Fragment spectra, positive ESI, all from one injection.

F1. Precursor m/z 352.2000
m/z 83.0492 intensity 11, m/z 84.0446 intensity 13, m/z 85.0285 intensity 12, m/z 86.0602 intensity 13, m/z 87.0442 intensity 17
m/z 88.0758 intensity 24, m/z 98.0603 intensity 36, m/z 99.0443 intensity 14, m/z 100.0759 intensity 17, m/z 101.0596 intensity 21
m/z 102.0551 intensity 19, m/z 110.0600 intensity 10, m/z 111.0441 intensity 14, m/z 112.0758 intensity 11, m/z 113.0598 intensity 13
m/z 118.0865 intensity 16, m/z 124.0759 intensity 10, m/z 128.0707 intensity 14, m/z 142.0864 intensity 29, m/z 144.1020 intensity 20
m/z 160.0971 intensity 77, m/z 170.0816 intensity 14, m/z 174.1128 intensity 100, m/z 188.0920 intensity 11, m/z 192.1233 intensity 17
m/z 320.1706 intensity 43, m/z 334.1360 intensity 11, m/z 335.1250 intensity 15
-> Low-mass fragments fit 174.1128 C8H16NO3+, 160.0971 C7H14NO3+, 144.1020 C7H14NO2+, 142.0864 C7H12NO2+, 128.0707 C6H10NO2+, 124.0759 C7H10NO+, 118.0865 C5H12NO2+, 113.0598 C6H9O2+, 112.0758 C6H10NO+, 111.0441 C6H7O2+, 110.0600 C6H8NO+, 102.0551 C4H8NO2+, 101.0596 C5H9O2+, 100.0759 C5H10NO+, 99.0443 C5H7O2+, 98.0603 C5H8NO+, 88.0758 C4H10NO+, 87.0442 C4H7O2+, 86.0602 C4H8NO+, 85.0285 C4H5O2+, 84.0446 C4H6NO+, 83.0492 C5H7O+. Retention 101 s.

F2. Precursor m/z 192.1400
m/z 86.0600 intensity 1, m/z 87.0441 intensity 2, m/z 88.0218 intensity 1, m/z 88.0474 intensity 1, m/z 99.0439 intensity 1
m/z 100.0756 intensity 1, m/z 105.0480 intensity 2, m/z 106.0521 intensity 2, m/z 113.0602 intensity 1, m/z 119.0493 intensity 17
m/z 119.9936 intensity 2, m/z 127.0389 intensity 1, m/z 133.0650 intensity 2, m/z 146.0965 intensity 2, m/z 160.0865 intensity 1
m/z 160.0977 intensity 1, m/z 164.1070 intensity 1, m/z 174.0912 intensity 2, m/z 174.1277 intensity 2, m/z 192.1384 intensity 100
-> Low-mass fragments fit 174.1277 C12H16N+, 164.1070 C10H14NO+, 146.0965 C10H12N+, 100.0756 C5H10NO+. Retention 102 s.

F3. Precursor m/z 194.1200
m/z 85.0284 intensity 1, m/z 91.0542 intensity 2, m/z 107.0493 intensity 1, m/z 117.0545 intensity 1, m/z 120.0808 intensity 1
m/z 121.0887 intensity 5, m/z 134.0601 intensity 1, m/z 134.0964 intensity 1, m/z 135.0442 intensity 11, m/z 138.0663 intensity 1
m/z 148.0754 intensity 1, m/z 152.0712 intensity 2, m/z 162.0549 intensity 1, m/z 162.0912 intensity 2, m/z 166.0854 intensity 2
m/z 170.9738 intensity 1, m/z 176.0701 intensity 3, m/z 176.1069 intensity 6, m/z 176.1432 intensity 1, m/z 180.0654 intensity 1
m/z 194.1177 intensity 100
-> Likely formula C11H15NO2 ([M+H]+, ion C11H16NO2+). Estimated probability 0.82. Retention 102 s.
Peak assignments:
  m/z 194.1177 C11H16NO2+ (precursor)
  m/z 176.1069 C11H14NO+ (loss of H2O)
  m/z 162.0912 C10H12NO+ (loss of CH4O)
  m/z 152.0712 C8H10NO2+ (loss of C3H6)
  m/z 148.0754 C9H10NO+ (loss of C2H6O)
  m/z 135.0442 C8H7O2+ (loss of C3H9N)
  m/z 134.0964 C9H12N+ (loss of C2H4O2)
  m/z 134.0601 C8H8NO+ (loss of C3H8O)
  m/z 121.0887 C8H11N+•
  m/z 120.0808 C8H10N+ (loss of C3H6O2)
  m/z 107.0493 C7H7O+ (loss of C4H9NO)
  m/z 91.0542 C7H7+
  m/z 85.0284 C4H5O2+

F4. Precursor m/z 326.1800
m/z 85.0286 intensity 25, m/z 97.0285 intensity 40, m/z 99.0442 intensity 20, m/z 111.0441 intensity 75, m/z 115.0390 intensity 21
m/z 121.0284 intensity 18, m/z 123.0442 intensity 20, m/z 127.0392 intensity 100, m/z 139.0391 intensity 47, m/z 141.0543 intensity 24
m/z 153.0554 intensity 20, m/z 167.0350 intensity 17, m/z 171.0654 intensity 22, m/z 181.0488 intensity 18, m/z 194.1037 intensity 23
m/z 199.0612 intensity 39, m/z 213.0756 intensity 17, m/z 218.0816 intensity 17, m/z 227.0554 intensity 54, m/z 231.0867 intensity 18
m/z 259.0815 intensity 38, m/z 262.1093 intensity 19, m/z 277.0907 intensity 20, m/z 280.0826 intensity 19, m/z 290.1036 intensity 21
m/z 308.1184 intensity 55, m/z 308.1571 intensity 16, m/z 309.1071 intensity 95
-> Low-mass fragments fit 141.0543 C7H9O3+, 139.0391 C7H7O3+, 127.0392 C6H7O3+, 123.0442 C7H7O2+, 115.0390 C5H7O3+, 111.0441 C6H7O2+, 99.0442 C5H7O2+, 97.0285 C5H5O2+, 85.0286 C4H5O2+. Retention 103 s.

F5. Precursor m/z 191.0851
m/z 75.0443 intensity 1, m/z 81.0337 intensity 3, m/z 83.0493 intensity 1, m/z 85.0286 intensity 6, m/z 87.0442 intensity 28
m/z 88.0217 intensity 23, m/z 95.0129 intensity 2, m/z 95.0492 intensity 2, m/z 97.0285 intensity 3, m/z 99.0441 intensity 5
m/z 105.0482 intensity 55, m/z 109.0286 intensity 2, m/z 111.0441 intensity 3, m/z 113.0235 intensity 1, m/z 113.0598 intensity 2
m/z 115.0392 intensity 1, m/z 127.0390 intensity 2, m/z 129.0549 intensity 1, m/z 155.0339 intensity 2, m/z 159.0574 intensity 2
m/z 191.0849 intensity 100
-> Likely formula C7H14N2O2S ([M+H]+, ion C7H15N2O2S+). Estimated probability 0.83. Retention 103 s.
Peak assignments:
  m/z 191.0849 C7H15N2O2S+ (precursor)
  m/z 111.0441 C6H7O2+ (loss of CH8N2S)
  m/z 105.0482 C3H9N2S+ (loss of C4H6O2)
  m/z 99.0441 C5H7O2+ (loss of C2H8N2S)
  m/z 97.0285 C5H5O2+ (loss of C2H10N2S)
  m/z 88.0217 C3H6NS+
  m/z 87.0442 C4H7O2+
  m/z 85.0286 C4H5O2+
  m/z 81.0337 C5H5O+

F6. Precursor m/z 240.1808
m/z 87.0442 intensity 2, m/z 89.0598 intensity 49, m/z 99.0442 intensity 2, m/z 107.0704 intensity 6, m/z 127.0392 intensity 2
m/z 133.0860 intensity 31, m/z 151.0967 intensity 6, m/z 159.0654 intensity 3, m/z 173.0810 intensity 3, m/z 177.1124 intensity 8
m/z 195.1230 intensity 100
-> Likely 3,6,9,12-Tetraoxatetradecan-1-ol, CCOCCOCCOCCOCCO (C10H22O5, [M+NH4]+). Class: Organooxygen compounds. Estimated probability 0.72. Retention 105 s.
Chance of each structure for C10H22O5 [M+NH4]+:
  3,6,9,12-Tetraoxatetradecan-1-ol, CCOCCOCCOCCOCCO, p=72%
  something else, p=28%
Peak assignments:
  m/z 195.1230 C8H19O5+ (loss of C2H7N)
  m/z 177.1124 C8H17O4+ (loss of C2H9NO)
  m/z 151.0967 C6H15O4+ (loss of C4H11NO)
  m/z 107.0704 C4H11O3+
  m/z 89.0598 C4H9O2+

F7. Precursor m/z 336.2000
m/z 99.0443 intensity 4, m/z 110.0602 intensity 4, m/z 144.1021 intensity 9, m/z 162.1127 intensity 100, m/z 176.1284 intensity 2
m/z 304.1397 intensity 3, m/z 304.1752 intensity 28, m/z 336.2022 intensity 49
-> Low-mass fragments fit 162.1127 C7H16NO3+, 144.1021 C7H14NO2+. Retention 105 s.

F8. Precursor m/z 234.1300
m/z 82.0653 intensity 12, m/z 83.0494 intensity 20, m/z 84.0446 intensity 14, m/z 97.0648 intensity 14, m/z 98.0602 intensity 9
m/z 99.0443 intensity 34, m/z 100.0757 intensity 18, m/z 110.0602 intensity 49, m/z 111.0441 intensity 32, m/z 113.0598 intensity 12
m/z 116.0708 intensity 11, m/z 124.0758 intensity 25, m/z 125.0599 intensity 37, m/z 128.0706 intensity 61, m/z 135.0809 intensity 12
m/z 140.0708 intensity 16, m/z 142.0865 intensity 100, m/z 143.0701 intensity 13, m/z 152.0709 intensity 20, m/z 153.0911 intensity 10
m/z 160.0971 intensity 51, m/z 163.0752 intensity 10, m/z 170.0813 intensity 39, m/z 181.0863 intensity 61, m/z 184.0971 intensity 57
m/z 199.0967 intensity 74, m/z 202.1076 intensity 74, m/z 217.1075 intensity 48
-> Low-mass fragments fit 82.0653 C5H8N+. Retention 105 s.

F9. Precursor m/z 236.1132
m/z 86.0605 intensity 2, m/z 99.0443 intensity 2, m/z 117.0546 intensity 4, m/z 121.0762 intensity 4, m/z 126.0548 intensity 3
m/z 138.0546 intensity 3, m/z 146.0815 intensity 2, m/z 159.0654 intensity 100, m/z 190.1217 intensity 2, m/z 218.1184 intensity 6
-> Likely triacetin, CC(=O)OCC(COC(C)=O)OC(C)=O (C9H14O6, [M+NH4]+). Estimated probability 0.81. Retention 106 s.
Chance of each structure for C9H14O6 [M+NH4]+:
  triacetin, CC(=O)OCC(COC(C)=O)OC(C)=O, p=81%
  1,1-diacetyloxypropan-2-yl acetate, CC(=O)OC(C)C(OC(C)=O)OC(C)=O, p=4%
  something else, p=15%
Peak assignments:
  m/z 159.0654 C7H11O4+ (loss of C2H7NO2)

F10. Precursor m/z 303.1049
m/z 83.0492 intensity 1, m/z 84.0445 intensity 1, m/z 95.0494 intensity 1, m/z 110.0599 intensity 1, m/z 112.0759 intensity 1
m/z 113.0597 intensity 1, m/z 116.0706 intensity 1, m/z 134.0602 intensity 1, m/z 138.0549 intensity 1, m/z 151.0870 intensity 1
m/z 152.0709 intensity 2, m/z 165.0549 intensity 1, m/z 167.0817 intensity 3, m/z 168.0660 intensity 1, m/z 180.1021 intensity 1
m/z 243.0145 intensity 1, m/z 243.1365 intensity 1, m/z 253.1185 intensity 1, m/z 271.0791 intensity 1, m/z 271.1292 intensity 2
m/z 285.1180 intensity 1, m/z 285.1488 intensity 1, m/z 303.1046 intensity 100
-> Composition C11H20NaO8+; not identified further. Another ion of the same compound would help confirm this. Retention 106 s.

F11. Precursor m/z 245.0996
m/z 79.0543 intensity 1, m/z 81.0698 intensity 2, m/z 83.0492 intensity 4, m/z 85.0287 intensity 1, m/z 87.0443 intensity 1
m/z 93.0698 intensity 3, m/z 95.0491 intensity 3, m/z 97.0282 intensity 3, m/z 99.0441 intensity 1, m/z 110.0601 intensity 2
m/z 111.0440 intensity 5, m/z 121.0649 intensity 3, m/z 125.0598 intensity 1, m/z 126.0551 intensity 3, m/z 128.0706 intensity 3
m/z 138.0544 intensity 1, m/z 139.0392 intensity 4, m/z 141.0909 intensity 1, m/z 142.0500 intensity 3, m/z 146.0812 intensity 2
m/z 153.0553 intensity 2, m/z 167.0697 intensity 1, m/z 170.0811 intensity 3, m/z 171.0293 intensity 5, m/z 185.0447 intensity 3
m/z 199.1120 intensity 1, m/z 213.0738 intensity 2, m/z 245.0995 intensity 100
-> Likely formula C9H18O6 ([M+Na]+, ion C9H18NaO6+). A better scan would help confirm this. Estimated probability 0.81. Retention 108 s.
Peak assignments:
  m/z 245.0995 C9H18NaO6+ (precursor)
  m/z 213.0738 C8H14NaO5+ (loss of CH4O)
  m/z 167.0697 C9H11O3+ (loss of H7NaO3)
  m/z 153.0553 C8H9O3+ (loss of CH9NaO3)
  m/z 141.0909 C8H13O2+
  m/z 139.0392 C7H7O3+
  m/z 125.0598 C7H9O2+
  m/z 121.0649 C8H9O+
  m/z 111.0440 C6H7O2+
  m/z 99.0441 C5H7O2+
  m/z 97.0282 C5H5O2+
  m/z 95.0491 C6H7O+
  m/z 93.0698 C7H9+
  m/z 87.0443 C4H7O2+
  m/z 85.0287 C4H5O2+
  m/z 83.0492 C5H7O+
  m/z 81.0698 C6H9+
  m/z 79.0543 C6H7+

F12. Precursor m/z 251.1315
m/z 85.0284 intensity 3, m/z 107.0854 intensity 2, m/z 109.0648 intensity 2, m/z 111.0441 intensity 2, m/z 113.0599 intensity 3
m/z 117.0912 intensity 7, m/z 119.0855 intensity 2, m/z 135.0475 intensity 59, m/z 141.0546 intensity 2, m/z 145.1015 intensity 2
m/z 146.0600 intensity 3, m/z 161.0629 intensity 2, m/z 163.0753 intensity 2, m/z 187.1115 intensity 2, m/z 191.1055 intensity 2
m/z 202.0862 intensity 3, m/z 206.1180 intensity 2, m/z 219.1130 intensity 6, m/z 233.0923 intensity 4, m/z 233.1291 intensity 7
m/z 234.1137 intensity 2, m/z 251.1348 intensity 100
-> Formula candidates: C11H23O4S+, score 0.12. Low-mass fragments fit 117.0912 C6H13O2+. Retention 108 s.

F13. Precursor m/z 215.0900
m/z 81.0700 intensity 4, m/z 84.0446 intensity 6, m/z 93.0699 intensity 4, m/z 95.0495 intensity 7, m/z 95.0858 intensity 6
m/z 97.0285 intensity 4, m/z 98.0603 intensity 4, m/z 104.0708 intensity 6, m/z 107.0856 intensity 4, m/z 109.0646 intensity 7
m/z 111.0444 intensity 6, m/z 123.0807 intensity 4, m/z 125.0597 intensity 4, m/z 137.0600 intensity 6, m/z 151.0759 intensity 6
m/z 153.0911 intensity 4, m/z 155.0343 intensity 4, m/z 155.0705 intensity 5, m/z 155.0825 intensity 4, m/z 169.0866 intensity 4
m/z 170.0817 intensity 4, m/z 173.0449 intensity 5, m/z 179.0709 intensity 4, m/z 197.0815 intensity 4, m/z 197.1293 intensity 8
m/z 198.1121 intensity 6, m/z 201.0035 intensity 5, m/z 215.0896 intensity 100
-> Ion formula probably C8H16NaO5+. A better scan would help confirm this. Retention 109 s.

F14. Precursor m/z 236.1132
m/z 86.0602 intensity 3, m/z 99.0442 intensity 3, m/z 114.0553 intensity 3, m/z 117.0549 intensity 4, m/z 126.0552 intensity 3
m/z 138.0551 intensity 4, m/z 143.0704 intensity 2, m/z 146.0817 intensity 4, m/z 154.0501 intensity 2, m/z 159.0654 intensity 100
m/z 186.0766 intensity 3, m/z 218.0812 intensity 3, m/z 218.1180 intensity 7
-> Likely triacetin, CC(=O)OCC(COC(C)=O)OC(C)=O (C9H14O6, [M+NH4]+). Estimated probability 0.79. Retention 112 s.
Chance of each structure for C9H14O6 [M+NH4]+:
  triacetin, CC(=O)OCC(COC(C)=O)OC(C)=O, p=79%
  1,1-diacetyloxypropan-2-yl acetate, CC(=O)OC(C)C(OC(C)=O)OC(C)=O, p=4%
  something else, p=17%
Peak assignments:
  m/z 159.0654 C7H11O4+ (loss of C2H7NO2)

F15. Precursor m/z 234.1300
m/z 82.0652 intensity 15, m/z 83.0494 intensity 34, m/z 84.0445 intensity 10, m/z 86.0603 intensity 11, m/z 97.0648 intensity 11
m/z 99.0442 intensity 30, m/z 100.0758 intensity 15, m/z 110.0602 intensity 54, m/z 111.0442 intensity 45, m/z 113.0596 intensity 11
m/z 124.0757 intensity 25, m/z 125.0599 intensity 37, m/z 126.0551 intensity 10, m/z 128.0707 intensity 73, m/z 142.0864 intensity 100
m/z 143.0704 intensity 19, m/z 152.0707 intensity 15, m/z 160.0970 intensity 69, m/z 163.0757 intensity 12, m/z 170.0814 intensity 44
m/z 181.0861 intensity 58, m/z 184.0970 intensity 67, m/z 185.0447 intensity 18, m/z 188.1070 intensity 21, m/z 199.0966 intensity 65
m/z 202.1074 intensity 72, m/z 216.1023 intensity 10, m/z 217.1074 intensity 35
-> Low-mass fragments fit 82.0652 C5H8N+. Retention 112 s.

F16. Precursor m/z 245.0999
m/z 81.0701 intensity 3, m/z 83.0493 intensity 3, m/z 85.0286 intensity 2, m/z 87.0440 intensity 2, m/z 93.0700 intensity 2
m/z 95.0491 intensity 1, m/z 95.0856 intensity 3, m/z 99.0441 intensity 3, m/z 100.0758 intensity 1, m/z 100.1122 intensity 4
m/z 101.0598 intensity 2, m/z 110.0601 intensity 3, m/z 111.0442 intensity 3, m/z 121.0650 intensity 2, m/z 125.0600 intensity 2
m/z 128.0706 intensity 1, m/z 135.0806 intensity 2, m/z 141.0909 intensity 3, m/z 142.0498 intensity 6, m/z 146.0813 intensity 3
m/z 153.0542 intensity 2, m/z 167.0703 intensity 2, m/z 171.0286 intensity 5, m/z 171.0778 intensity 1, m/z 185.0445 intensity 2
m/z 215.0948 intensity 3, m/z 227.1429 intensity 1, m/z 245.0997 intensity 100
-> Ion formula probably C9H18NaO6+. A better scan would help confirm this. Estimated probability 0.88. Retention 113 s.
Peak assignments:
  m/z 245.0997 C9H18NaO6+ (precursor)
  m/z 167.0703 C9H11O3+ (loss of H7NaO3)
  m/z 153.0542 C8H9O3+ (loss of CH9NaO3)
  m/z 141.0909 C8H13O2+
  m/z 125.0600 C7H9O2+
  m/z 121.0650 C8H9O+
  m/z 111.0442 C6H7O2+
  m/z 101.0598 C5H9O2+
  m/z 99.0441 C5H7O2+
  m/z 95.0856 C7H11+
  m/z 95.0491 C6H7O+
  m/z 93.0700 C7H9+
  m/z 87.0440 C4H7O2+
  m/z 85.0286 C4H5O2+
  m/z 83.0493 C5H7O+
  m/z 81.0701 C6H9+

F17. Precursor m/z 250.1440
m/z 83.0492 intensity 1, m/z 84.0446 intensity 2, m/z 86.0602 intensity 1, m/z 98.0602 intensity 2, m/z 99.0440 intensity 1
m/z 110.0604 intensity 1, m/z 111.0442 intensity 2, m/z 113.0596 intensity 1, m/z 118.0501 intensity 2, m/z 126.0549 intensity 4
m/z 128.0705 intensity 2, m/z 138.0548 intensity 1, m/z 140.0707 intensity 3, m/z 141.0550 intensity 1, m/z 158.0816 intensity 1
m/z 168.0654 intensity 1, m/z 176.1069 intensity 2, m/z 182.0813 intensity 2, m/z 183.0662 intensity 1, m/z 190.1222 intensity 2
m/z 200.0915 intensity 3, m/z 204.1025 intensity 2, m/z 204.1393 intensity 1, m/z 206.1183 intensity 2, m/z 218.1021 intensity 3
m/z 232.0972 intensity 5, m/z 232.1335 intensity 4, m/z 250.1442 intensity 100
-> Composition C14H20NO3+; not identified further. Estimated probability 1.00. Retention 116 s.
Peak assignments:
  m/z 250.1442 C14H20NO3+ (precursor)
  m/z 232.1335 C14H18NO2+ (loss of H2O)
  m/z 206.1183 C12H16NO2+ (loss of C2H4O)
  m/z 204.1393 C13H18NO+ (loss of CH2O2)
  m/z 204.1025 C12H14NO2+ (loss of C2H6O)
  m/z 190.1222 C12H16NO+ (loss of C2H4O2)
  m/z 182.0813 C9H12NO3+ (loss of C5H8)
  m/z 176.1069 C11H14NO+ (loss of C3H6O2)
  m/z 168.0654 C8H10NO3+ (loss of C6H10)
  m/z 158.0816 C7H12NO3+ (loss of C7H8)
  m/z 141.0550 C7H9O3+
  m/z 140.0707 C7H10NO2+
  m/z 138.0548 C7H8NO2+
  m/z 128.0705 C6H10NO2+
  m/z 126.0549 C6H8NO2+
  m/z 118.0501 C4H8NO3+
  m/z 113.0596 C6H9O2+
  m/z 111.0442 C6H7O2+
  m/z 110.0604 C6H8NO+
  m/z 99.0440 C5H7O2+
  m/z 98.0602 C5H8NO+
  m/z 86.0602 C4H8NO+
  m/z 84.0446 C4H6NO+
  m/z 83.0492 C5H7O+

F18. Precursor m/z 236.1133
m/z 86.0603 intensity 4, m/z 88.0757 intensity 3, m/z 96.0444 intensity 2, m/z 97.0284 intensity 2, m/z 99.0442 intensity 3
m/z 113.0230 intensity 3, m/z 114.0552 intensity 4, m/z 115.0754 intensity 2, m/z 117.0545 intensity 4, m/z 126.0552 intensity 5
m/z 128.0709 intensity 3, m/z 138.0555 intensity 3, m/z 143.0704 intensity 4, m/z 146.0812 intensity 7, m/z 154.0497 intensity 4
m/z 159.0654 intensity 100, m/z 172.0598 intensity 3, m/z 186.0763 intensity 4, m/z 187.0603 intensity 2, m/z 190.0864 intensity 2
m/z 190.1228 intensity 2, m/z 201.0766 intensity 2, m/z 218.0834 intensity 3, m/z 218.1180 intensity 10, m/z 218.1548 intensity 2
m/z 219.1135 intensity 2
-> Likely triacetin, CC(=O)OCC(COC(C)=O)OC(C)=O (C9H14O6, [M+NH4]+). Estimated probability 0.78. Retention 118 s.
Chance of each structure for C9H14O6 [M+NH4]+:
  triacetin, CC(=O)OCC(COC(C)=O)OC(C)=O, p=78%
  1,1-diacetyloxypropan-2-yl acetate, CC(=O)OC(C)C(OC(C)=O)OC(C)=O, p=4%
  something else, p=18%
Peak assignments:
  m/z 159.0654 C7H11O4+ (loss of C2H7NO2)
  m/z 154.0497 C7H8NO3+ (loss of C2H10O3)
  m/z 143.0704 C7H11O3+ (loss of C2H7NO3)
  m/z 117.0545 C5H9O3+

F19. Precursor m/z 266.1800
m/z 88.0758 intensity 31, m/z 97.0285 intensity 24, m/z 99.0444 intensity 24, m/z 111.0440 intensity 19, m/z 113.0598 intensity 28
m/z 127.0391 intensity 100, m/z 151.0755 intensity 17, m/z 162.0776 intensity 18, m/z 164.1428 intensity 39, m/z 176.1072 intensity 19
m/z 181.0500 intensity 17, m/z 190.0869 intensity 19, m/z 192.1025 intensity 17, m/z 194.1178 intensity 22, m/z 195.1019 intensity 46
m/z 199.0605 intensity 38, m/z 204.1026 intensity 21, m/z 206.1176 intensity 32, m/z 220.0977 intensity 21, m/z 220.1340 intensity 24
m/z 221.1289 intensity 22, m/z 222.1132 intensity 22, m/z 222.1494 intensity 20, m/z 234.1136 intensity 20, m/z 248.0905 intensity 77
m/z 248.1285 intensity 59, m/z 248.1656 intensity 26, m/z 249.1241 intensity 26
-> Low-mass fragments fit 88.0758 C4H10NO+. Retention 119 s.

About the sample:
Source given for the study: environmental samples
Instrument: Q Exactive
Study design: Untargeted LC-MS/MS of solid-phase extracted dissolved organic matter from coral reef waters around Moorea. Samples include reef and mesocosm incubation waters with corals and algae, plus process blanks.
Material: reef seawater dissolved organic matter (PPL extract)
Extract: solid-phase extraction (PPL)
Setting: coral reef, Moorea
Dataset: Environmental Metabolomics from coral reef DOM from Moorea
